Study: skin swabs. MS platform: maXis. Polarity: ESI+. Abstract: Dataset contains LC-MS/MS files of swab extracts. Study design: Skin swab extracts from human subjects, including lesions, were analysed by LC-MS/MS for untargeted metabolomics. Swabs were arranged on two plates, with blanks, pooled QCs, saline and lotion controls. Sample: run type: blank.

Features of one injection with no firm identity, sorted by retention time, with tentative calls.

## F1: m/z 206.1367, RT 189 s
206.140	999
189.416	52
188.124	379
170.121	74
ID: Ion formula C9H20NO4+; adduct and structure open. A better scan would help confirm this.

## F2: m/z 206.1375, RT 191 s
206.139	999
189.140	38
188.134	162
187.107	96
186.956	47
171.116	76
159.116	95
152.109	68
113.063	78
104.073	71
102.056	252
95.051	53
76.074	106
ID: [M+H]+ of C9H19NO4; a weak lead is Dexpanthenol, CC(C)(CO)C(O)C(=O)NCCCO or something close to it.

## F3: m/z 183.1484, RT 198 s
183.149	927	C10H19N2O+ (precursor)
178.982	27
161.103	20
159.970	118
158.168	26
157.144	69
156.170	32
156.138	999	C9H18NO+ (loss of HCN)
142.955	18
142.061	68
141.979	25
141.957	127
140.046	30
96.971	21
ID: Likely formula C10H18N2O ([M+H]+, ion C10H19N2O+). A better scan would help confirm this.

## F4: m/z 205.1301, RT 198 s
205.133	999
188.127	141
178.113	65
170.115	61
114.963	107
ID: Ion formula C10H18N2NaO+; adduct and structure open. Another ion of the same compound would help confirm this.

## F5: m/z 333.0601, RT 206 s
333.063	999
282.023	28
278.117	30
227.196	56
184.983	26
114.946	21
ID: Ion formula C12H14N4NaO4S+; adduct and structure open. Another ion of the same compound would help confirm this.

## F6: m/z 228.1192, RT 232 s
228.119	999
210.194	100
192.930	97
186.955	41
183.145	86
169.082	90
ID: Ion formula C9H19NNaO4+; adduct and structure open. Another ion of the same compound would help confirm this.

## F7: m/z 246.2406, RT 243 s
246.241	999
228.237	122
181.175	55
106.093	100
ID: Best ion formula, uncertain: C14H32NO2+. A better scan would help confirm this.

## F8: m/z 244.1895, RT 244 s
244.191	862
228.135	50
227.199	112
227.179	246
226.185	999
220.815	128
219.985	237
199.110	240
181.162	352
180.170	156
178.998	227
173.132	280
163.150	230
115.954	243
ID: Best ion formula, uncertain: C13H26NO3+. Much of the strong signal is not assigned to this ion.

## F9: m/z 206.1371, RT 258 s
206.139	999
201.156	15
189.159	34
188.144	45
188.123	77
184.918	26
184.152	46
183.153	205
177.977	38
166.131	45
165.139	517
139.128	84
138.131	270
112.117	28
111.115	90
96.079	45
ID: Ion formula C9H20NO4+; adduct and structure open. A better scan would help confirm this.

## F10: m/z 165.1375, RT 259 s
165.138	379	C10H17N2+ (precursor)
156.138	151
143.110	51
142.886	63
138.162	105
138.127	999	C9H16N+ (loss of HCN)
136.105	63
123.046	46
121.101	60	C9H13+ (loss of CH4N2)
111.118	975	C8H15+ (loss of C2H2N2)
111.092	71	C6H11N2+ (loss of C4H6)
110.095	45	C7H12N+ (loss of C3H5N)
105.069	87	C8H9+ (loss of C2H8N2)
98.107	103
97.085	61
96.079	352	C6H10N+ (loss of C4H7N)
95.085	151	C7H11+ (loss of C3H6N2)
82.065	156	C5H8N+ (loss of C5H9N)
ID: Likely formula C10H16N2 ([M+H]+, ion C10H17N2+).

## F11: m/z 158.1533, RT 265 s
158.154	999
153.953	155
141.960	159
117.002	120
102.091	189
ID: Likely formula C9H19NO ([M+H]+, ion C9H20NO+).

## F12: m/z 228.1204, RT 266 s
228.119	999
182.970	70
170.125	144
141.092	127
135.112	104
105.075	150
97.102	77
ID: Ion formula C9H19NNaO4+; adduct and structure open. Another ion of the same compound would help confirm this.

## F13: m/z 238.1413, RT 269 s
238.141	999	C13H20NO3+ (precursor)
232.024	35
223.961	22
213.932	17
180.080	6
179.135	18
178.946	17
178.123	312	C11H16NO+ (loss of C2H4O2)
81.067	23
ID: Likely formula C13H19NO3 ([M+H]+, ion C13H20NO3+). A better scan would help confirm this.

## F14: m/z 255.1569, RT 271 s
255.159	999	C14H23O4+ (precursor)
238.155	147
237.153	86
237.092	66
234.068	125
197.159	32
196.138	147
195.139	874	C12H19O2+ (loss of C2H4O2)
195.105	64
193.162	272
187.167	91
182.084	208
181.005	149
177.131	152
167.147	140
151.150	190
149.131	204	C11H17+
139.075	272	C8H11O2+
125.096	179	C8H13O+
111.116	131	C8H15+
ID: Likely formula C14H22O4 ([M+H]+, ion C14H23O4+). A better scan would help confirm this.

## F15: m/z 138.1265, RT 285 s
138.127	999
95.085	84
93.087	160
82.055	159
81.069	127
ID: Best ion formula, uncertain: C9H16N+. A better scan would help confirm this.

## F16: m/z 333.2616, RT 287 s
331.213	81
308.212	70
297.239	382	C18H33O3+ (loss of 2 H2O)
297.010	118
292.878	100
290.888	134
283.009	278
280.232	183
279.235	999	C18H31O2+ (loss of 3 H2O)
271.931	160
228.106	155
187.135	141
183.138	262	C11H19O2+
181.076	134
177.156	132
172.974	176
169.121	331	C10H17O2+
163.141	42
136.115	262
127.113	292	C8H15O+
123.118	287	C9H15+
113.097	162	C7H13O+
85.105	151
ID: Best ion formula, uncertain: C18H37O5+. A better scan would help confirm this.
Candidates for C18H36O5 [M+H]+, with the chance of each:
- 9,10,13-trihydroxystearic acid, CCCCCC(O)CCC(O)C(O)CCCCCCCC(=O)O: 7%
- 9,10,12-trihydroxyoctadecanoic acid, CCCCCCC(O)CC(O)C(O)CCCCCCCC(=O)O: 5%
- Isophloionolic acid, O=C(O)CCCCCCCC(O)C(O)CCCCCCCCO: 5%
- 11,12,13-trihydroxyoctadecanoic acid, CCCCCC(O)C(O)C(O)CCCCCCCCCC(=O)O: 3%
- not listed: 80%

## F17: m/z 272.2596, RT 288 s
272.261	558	C16H34NO2+ (precursor)
255.243	103
254.247	999	C16H32NO+ (loss of H2O)
228.175	110
185.116	99
177.031	125
145.045	176
118.090	138
100.078	213
ID: Best ion formula, uncertain: C16H34NO2+. A better scan would help confirm this.
Candidates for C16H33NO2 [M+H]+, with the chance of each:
- 3-dehydrohexadecasphinganine, CCCCCCCCCCCCCC(=O)C(N)CO: 12%
- not listed: 88%

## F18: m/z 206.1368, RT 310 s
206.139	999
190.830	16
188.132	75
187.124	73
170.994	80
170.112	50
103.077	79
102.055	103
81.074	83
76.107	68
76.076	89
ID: Tentatively Dexpanthenol, CC(C)(CO)C(O)C(=O)NCCCO (C9H19NO4, [M+H]+).

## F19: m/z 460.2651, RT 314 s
460.269	489	C26H38NO6+ (precursor)
458.280	17
443.013	12
427.489	13
425.244	16
417.218	66
416.224	90
415.378	39
415.213	999	C24H31O6+ (loss of C2H7N)
344.132	28
288.922	30
281.138	314	C15H21O5+
280.098	48
228.826	29
223.067	46
160.120	39
147.061	54
135.080	149	C9H11O+
134.071	56
129.057	96
119.085	724	C9H11+
111.042	33
107.110	52
107.088	52
ID: Best ion formula, uncertain: C26H38NO6+.
